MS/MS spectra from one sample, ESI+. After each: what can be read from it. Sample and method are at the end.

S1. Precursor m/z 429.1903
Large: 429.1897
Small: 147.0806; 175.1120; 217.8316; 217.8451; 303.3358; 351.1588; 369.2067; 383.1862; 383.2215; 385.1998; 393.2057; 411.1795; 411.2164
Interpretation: Neutral losses: CH2O2 to 383.1862. It comes off at 9.9 min.

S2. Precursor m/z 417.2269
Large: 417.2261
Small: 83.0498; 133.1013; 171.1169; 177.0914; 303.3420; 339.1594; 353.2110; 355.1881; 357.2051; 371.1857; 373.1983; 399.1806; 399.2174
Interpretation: Neutral losses: H2O to 399.2174, C2H6O to 371.1857. Small ions: 171.1169 C13H15+, 133.1013 C10H13+, 83.0498 C5H7O+. It comes off at 9.9 min.

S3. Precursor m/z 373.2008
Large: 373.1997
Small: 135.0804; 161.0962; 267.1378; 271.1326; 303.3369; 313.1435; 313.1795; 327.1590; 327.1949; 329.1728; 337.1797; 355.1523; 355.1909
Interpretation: Neutral losses: H2O to 355.1909. It comes off at 9.7 min.

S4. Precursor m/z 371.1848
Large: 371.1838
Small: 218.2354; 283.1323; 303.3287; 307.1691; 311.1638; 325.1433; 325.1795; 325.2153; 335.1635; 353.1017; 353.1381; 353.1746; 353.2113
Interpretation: Neutral losses: H2O to 353.1746, CH2O2 to 325.1795, C2H6O to 325.1433, CH2O2 + H2O to 307.1691. It comes off at 9.6 min.

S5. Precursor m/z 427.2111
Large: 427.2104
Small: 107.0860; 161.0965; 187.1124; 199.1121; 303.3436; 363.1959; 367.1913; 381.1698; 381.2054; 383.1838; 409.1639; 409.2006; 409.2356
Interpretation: Neutral losses: C2H6O to 381.1698, C2H4O2 to 367.1913, CH2O2 + H2O to 363.1959. Small ions: 107.0860 C8H11+. It comes off at 9.6 min.

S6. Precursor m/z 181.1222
Large: 135.1170 [C10H15+ loss of CH2O2]; 181.1225 [C11H17O2+ (precursor)]
Small: 93.0705 [C7H9+ loss of C4H8O2]; 95.0861 [C7H11+ loss of C4H6O2]; 107.0860 [C8H11+ loss of C3H6O2]; 116.9723; 121.1015 [C9H13+ loss of C2H4O2]; 135.0806 [C9H11O+ loss of C2H6O]; 139.0755 [C8H11O2+ loss of C3H6]; 139.9880; 145.1013 [C11H13+ loss of 2 H2O]; 157.9654; 163.1119 [C11H15O+ loss of H2O]; 166.0781
Interpretation: Likely Dihydroactinidiolide, CC1(C)CCCC2(C)OC(=O)C=C12 (C11H16O2, [M+H]+). (p = 0.81). It comes off at 9.7 min.
Ranked candidates for C11H16O2 [M+H]+: Dihydroactinidiolide, CC1(C)CCCC2(C)OC(=O)C=C12, p=0.81; none of these, p=0.19

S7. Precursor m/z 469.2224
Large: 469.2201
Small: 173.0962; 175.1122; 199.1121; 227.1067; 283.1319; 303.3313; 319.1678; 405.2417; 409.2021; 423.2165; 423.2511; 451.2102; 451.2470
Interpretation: Neutral losses: C2H4O2 to 409.2021. It comes off at 9.8 min.

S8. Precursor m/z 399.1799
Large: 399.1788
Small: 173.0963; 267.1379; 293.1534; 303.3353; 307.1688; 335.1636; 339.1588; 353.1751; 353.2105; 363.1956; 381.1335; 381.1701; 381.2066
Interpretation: Neutral losses: H2O to 381.1701, CH2O2 to 353.1751, C5H8O4 to 267.1379. It comes off at 9.7 min.

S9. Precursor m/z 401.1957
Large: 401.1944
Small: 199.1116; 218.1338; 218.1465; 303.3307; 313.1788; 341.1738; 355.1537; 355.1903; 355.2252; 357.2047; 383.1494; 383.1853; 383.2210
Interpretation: No annotation. It comes off at 9.8 min.

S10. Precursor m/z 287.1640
Large: 287.1642 [C18H23O3+ (precursor)]
Small: 185.0963 [C13H13O+]; 199.1119 [C14H15O+ loss of C4H8O2]; 213.1273 [C15H17O+ loss of C3H6O2]; 227.1069 [C15H15O2+ loss of C3H8O]; 227.1430 [C16H19O+ loss of C2H4O2]; 241.1222; 241.1588 [C17H21O+ loss of CH2O2]; 245.1179 [C15H17O3+ loss of C3H6]; 245.1537 [C16H21O2+ loss of C2H2O]; 259.1331 [C16H19O3+ loss of C2H4]; 259.1691; 269.1175; 269.1535
Interpretation: The ion is C18H23O3+. (p = 1.00). It comes off at 9.6 min.

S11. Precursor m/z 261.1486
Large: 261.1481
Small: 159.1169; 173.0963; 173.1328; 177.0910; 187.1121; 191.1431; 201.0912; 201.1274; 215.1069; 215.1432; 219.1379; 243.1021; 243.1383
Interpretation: Neutral losses: H2O to 243.1383, CH2O2 to 215.1432, C2H6O to 215.1069, C2H4O2 to 201.1274. Small ions: 173.1328 C13H17+, 159.1169 C12H15+. It comes off at 9.8 min.

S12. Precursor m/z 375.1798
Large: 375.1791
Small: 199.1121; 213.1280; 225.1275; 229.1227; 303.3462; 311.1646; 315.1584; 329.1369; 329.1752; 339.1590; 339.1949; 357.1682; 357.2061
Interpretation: Neutral losses: 2 H2O to 339.1590, CH2O2 to 329.1752, CH2O2 + H2O to 311.1646, C6H10O4 to 229.1227. It comes off at 9.9 min.

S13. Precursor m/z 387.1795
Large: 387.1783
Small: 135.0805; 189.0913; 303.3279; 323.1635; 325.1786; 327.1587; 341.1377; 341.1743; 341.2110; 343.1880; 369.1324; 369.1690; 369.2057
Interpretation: Neutral losses: CH2O2 to 341.1743, C2H4O2 to 327.1587. It comes off at 9.6 min.

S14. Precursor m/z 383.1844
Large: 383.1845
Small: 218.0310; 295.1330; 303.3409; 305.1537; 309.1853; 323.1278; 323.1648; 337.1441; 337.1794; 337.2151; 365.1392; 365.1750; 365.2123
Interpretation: Neutral losses: H2O to 365.1750, CH2O2 to 337.1794, C2H6O to 337.1441, C2H2O3 to 309.1853. It comes off at 9.7 min.

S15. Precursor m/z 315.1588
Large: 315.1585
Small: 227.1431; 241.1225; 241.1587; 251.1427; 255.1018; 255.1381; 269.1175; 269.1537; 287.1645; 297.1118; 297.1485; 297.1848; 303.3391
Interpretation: Neutral losses: H2O to 297.1485, CH2O2 to 269.1537, C2H6O to 269.1175, C2H4O2 to 255.1381. It comes off at 9.6 min.

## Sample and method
MS platform: Orbitrap QExactive HF
Preparation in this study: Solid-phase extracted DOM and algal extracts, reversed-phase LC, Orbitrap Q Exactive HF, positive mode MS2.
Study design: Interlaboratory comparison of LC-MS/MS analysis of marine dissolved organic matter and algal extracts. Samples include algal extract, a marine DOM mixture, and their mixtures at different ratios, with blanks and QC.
Run type: standard
Material: Suwannee River NOM reference standard
Title: DOM Interlab-LCMS 2021 - lab15
Keywords: DOM, Interlab Study
